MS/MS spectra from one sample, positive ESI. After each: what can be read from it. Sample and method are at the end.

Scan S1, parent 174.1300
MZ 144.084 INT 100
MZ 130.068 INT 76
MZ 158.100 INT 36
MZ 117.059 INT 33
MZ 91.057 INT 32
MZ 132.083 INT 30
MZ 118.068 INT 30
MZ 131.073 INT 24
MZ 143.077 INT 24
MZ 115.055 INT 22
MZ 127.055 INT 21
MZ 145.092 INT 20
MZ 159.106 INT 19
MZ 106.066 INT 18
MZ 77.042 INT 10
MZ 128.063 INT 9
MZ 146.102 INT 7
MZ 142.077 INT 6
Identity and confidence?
Losses from the precursor: C3H6 to 132.083, C4H8 to 118.068, C3H9N to 115.055, C5H8 to 106.066. Fragments with one fitting formula: 115.055 C9H7+, 106.066 C7H8N+. RT = 243 s

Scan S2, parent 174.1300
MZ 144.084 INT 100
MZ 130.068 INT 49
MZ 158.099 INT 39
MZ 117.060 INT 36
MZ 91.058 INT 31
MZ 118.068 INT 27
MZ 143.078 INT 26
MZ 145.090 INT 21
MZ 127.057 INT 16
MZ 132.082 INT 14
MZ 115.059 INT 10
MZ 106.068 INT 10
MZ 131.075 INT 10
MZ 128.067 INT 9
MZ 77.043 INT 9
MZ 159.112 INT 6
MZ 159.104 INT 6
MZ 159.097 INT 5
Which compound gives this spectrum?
Losses from the precursor: C3H6 to 132.082, C4H8 to 118.068, C5H8 to 106.068. Fragments with one fitting formula: 132.082 C9H10N+. RT = 243 s

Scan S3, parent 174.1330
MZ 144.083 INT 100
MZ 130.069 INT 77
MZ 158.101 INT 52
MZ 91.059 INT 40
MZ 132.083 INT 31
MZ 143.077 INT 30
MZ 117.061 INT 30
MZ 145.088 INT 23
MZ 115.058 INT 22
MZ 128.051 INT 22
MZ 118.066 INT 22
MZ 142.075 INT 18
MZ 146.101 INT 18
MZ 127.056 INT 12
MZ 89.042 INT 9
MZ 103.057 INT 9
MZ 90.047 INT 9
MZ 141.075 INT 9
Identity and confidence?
Losses from the precursor: C2H4 to 146.101. RT = 256 s

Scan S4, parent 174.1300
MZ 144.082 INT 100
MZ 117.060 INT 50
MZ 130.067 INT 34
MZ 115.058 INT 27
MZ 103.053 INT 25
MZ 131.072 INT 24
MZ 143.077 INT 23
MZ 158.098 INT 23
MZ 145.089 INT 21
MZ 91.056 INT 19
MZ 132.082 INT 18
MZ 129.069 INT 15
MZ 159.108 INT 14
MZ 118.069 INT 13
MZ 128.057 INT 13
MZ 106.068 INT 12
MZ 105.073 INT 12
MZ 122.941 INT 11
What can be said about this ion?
Losses from the precursor: C3H6 to 132.082. Fragments with one fitting formula: 158.098 C11H12N+, 144.082 C10H10N+, 132.082 C9H10N+. RT = 232 s

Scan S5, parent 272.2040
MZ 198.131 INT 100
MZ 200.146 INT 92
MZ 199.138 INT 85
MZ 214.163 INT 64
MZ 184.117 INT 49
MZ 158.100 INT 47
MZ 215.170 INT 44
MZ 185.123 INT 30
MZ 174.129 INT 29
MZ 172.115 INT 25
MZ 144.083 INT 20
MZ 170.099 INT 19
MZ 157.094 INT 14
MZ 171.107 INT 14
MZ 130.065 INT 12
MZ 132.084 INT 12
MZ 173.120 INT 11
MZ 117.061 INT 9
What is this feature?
Fragments with one fitting formula: 174.129 C12H16N+, 144.083 C10H10N+. RT = 254 s

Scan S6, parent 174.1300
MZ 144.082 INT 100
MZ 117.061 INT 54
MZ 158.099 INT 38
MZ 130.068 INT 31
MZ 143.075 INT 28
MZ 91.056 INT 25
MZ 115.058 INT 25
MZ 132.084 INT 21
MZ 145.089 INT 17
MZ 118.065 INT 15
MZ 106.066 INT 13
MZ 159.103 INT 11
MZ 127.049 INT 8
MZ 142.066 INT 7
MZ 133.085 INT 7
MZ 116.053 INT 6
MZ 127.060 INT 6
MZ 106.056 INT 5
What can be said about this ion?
Losses from the precursor: C3H6 to 132.084, C5H8 to 106.066. Fragments with one fitting formula: 144.082 C10H10N+, 106.066 C7H8N+. RT = 258 s

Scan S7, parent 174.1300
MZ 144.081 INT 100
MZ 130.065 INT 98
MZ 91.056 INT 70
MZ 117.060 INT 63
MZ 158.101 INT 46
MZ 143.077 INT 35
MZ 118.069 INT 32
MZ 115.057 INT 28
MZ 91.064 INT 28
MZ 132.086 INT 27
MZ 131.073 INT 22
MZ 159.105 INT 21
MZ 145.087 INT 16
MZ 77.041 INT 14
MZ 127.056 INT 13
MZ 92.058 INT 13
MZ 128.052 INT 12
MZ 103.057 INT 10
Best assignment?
Losses from the precursor: C3H9N to 115.057. Fragments with one fitting formula: 144.081 C10H10N+. RT = 241 s

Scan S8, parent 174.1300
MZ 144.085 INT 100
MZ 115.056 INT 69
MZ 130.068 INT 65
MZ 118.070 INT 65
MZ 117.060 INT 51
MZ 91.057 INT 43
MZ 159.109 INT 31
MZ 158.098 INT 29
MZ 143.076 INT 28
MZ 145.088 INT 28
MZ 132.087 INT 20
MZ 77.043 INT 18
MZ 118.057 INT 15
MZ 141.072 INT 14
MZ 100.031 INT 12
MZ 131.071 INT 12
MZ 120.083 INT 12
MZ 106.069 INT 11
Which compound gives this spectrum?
Losses from the precursor: C3H9N to 115.056. Fragments with one fitting formula: 158.098 C11H12N+. RT = 260 s

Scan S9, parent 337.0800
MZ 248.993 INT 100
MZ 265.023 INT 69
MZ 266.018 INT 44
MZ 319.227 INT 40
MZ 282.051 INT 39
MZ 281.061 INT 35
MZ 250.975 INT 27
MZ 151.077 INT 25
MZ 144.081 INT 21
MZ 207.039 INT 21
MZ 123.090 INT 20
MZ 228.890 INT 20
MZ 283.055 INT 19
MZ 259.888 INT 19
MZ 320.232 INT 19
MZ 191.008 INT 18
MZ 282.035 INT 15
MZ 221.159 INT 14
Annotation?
Fragments with one fitting formula: 144.081 C10H10N+. RT = 262 s

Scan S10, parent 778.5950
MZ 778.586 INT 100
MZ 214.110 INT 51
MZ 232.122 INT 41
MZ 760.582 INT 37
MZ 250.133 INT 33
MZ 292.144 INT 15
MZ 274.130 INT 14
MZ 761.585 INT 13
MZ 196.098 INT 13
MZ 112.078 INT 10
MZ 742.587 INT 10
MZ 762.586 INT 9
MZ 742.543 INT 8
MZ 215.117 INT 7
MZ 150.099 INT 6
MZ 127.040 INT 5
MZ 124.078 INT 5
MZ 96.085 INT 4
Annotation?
Losses from the precursor: H2O to 760.582. RT = 252 s

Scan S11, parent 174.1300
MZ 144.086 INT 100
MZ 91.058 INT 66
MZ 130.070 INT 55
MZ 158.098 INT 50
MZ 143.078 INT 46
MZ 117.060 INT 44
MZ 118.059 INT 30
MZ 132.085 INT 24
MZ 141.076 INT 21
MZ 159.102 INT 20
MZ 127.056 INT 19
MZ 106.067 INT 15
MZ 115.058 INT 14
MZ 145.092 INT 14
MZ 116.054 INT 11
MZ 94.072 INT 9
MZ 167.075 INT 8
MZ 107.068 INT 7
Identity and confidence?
Losses from the precursor: C5H8 to 106.067. Fragments with one fitting formula: 158.098 C11H12N+, 106.067 C7H8N+. RT = 261 s

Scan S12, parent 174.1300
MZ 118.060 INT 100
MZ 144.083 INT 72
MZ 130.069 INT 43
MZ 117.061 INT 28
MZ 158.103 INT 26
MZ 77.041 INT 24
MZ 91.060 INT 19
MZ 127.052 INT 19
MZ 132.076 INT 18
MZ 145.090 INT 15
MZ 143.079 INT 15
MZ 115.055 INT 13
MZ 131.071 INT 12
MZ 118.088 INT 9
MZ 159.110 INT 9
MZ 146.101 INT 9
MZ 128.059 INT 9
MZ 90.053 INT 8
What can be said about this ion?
Losses from the precursor: C3H9N to 115.055. Fragments with one fitting formula: 115.055 C9H7+. RT = 238 s

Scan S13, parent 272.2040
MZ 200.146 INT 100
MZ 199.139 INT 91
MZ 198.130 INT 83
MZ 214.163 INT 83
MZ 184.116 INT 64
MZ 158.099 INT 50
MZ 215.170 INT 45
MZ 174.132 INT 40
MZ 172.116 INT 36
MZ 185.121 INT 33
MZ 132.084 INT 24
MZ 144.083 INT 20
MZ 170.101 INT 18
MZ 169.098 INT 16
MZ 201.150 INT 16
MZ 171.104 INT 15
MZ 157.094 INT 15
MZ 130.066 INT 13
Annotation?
Fragments with one fitting formula: 130.066 C9H8N+. RT = 256 s

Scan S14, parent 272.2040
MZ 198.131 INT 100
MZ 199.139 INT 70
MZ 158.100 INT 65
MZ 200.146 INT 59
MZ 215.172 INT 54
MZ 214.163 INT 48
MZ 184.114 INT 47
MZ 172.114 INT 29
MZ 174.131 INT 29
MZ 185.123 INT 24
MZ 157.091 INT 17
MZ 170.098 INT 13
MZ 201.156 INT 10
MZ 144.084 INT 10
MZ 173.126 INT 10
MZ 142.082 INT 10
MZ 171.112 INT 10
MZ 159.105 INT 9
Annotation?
No confident match or formula. RT = 257 s

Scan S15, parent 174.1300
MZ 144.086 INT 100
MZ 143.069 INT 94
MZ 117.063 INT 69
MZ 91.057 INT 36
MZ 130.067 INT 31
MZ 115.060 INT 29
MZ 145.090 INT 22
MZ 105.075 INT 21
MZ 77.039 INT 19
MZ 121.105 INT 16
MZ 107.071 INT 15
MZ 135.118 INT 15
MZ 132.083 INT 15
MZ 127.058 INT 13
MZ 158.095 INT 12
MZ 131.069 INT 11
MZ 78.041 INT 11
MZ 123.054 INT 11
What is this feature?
Losses from the precursor: C3H6 to 132.083. RT = 239 s

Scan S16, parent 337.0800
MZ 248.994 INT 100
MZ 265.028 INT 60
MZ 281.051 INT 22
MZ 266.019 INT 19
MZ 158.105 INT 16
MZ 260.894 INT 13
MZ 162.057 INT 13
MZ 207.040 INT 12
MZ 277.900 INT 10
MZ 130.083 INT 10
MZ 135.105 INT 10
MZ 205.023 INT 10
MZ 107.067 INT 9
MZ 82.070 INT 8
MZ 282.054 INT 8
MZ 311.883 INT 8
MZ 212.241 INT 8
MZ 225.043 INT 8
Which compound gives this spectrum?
Not annotated. RT = 260 s

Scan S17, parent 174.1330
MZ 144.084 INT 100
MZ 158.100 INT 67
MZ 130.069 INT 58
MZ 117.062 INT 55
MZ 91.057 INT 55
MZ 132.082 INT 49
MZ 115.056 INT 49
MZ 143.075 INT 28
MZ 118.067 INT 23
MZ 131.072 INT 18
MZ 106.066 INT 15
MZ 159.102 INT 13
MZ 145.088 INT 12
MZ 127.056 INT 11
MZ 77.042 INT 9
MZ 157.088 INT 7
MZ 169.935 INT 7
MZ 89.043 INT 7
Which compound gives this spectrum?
No confident match or formula. RT = 245 s

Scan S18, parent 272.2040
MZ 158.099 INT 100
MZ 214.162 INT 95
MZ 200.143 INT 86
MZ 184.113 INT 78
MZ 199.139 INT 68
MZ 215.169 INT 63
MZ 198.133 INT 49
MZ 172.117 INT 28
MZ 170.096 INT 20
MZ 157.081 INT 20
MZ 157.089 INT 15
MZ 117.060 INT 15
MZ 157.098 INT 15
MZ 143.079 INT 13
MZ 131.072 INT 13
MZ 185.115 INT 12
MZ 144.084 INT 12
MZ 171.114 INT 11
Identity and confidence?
Not annotated. RT = 258 s

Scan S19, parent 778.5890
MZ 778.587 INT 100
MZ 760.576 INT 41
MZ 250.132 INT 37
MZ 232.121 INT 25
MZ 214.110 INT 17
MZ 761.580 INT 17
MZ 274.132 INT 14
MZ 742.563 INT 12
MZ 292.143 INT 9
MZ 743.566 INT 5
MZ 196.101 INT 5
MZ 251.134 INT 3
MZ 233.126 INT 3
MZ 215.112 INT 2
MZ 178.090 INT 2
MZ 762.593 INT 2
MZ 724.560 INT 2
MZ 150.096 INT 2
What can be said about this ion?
Ion C45H80NO9+, likely [M+H]+ of C45H79NO9; structure open. RT = 251 s

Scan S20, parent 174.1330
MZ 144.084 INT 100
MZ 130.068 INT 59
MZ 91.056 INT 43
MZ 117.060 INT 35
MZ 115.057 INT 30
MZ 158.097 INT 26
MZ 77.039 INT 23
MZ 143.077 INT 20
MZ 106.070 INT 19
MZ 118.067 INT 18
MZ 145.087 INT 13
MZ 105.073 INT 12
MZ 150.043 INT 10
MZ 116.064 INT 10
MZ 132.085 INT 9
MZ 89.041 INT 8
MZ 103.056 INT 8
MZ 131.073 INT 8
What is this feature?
Losses from the precursor: C5H8 to 106.070. RT = 245 s

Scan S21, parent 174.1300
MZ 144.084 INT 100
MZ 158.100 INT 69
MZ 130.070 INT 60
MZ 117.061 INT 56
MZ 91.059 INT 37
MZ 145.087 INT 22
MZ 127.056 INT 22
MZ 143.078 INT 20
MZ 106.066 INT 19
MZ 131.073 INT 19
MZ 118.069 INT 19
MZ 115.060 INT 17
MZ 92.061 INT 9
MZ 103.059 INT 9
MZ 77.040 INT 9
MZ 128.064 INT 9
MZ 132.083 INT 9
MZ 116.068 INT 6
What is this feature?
Losses from the precursor: C5H8 to 106.066. Fragments with one fitting formula: 106.066 C7H8N+. RT = 241 s

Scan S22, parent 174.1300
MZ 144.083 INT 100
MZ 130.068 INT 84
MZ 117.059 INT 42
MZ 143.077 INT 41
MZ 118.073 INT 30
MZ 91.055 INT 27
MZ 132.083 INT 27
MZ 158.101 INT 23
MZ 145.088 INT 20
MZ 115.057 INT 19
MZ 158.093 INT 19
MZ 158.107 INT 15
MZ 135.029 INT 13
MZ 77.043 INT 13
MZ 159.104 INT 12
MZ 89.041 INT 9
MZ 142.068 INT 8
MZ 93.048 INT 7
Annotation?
Losses from the precursor: C3H6 to 132.083, C3H9N to 115.057. Fragments with one fitting formula: 91.055 C7H7+. RT = 258 s

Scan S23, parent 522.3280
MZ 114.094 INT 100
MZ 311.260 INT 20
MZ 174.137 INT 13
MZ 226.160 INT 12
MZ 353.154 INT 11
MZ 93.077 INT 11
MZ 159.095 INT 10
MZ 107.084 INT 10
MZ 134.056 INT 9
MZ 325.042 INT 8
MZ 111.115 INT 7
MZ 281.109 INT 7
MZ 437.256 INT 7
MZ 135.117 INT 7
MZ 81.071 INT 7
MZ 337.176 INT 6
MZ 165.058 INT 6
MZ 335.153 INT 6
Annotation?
Fragments with one fitting formula: 135.117 C10H15+, 81.071 C6H9+. RT = 236 s

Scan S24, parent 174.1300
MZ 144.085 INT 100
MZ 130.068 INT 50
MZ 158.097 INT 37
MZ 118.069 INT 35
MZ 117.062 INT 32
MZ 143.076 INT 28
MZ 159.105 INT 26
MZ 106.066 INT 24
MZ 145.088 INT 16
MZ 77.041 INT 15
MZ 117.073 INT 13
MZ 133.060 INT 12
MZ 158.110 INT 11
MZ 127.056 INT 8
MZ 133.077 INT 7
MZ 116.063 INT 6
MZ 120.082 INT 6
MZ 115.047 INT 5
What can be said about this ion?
Fragments with one fitting formula: 158.097 C11H12N+, 120.082 C8H10N+, 106.066 C7H8N+. RT = 260 s

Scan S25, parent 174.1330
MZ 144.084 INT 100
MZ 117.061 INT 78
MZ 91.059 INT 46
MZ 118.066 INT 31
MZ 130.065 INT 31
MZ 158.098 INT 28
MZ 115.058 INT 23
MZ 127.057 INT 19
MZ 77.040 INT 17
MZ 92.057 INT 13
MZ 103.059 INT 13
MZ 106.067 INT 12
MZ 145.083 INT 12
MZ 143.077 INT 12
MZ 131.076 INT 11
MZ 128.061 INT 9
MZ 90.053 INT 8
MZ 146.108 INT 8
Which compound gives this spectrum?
Losses from the precursor: C3H9N to 115.058. RT = 240 s

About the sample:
Sample origin: Bacillus velezensis and Burkholderia glumae
Instrument: Xevo G2 Q-Tof
Preparation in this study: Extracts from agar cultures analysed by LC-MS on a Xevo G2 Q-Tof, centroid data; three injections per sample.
Treatment: co-culture with B. glumae
Setting: co-culture zone, pathogen side
Title: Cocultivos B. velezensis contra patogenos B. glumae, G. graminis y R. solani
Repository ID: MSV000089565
